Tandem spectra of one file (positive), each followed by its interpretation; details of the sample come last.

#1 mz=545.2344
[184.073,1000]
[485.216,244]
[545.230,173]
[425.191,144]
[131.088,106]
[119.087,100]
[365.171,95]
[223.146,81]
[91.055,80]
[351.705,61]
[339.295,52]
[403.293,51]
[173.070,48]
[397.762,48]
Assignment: Losses from the precursor: C2H4O2 to 485.216. By mass alone: 91.055 C7H7+. tR 6.6 min.

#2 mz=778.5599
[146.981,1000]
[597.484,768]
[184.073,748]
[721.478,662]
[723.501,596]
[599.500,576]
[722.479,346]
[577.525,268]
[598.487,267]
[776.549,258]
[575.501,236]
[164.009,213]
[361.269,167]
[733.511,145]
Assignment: Tentative composition C41H81NO10P+. This spectrum alone may not be enough to confirm it. Confidence 0.56. tR 12.1 min.
Peak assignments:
  164.009 C4H7NO4P+
  575.501 C37H67O4+
  577.525 C34H74O4P+
  599.500 C39H67O4+ (loss of C2H14NO6P)

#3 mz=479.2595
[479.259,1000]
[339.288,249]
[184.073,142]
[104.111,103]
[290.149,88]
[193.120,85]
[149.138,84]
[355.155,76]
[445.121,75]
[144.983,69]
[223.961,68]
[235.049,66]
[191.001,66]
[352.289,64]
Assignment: By mass alone: 149.138 C5H17N4O+. tR 7.1 min.

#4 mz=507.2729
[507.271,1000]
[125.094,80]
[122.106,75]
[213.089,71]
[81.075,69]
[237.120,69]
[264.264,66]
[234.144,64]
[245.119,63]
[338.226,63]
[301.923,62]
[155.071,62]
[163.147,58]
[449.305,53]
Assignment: Tentative composition C22H45NaO9P+. A better scan would help confirm this. tR 8.0 min.

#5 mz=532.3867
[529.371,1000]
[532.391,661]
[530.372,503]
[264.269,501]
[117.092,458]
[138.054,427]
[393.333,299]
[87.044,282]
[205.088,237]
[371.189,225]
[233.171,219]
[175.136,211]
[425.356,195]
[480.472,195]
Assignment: By mass alone: 117.092 C6H13O2+, 87.044 C4H7O2+. tR 7.9 min.

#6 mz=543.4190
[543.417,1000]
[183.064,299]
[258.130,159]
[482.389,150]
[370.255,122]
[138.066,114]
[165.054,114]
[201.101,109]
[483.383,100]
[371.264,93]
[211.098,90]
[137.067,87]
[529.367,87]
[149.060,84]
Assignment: Ranked ion formulas (unconfirmed): C30H59N2O4S+, score 0.19. tR 9.4 min.

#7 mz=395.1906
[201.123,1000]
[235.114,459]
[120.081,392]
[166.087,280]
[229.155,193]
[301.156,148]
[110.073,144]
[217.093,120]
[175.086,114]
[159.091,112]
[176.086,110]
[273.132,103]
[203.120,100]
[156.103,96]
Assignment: By mass alone: 120.081 C8H10N+. Possible markers: 120.081 (phenylalanine immonium). tR 3.5 min.

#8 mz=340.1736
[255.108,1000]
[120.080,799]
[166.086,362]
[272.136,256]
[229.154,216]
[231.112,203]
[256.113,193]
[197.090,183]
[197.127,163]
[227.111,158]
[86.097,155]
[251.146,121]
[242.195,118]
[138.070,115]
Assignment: Losses from the precursor: H3PO4 to 242.195. By mass alone: 86.097 C5H12N+. Possible markers: 86.097 (leucine or isoleucine immonium). tR 3.4 min.

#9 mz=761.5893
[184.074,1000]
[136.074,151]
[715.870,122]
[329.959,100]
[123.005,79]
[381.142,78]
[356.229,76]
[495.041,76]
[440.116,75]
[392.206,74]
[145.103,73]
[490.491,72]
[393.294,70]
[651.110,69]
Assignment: Tentative composition C42H83NO8P+. The selected precursor is its M+1 isotope peak. Confidence 0.58. tR 5.8 min.

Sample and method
Organism or sample type: Homo sapiens
MS platform: maXis
This injection: extract: ethyl acetate and methanol; material: sputum; method: Bruker maXis Impact II, C18 reversed-phase LC-MS/MS; clinical group: cystic fibrosis
Data set: Longitudinal CF Sputum Samples
MassIVE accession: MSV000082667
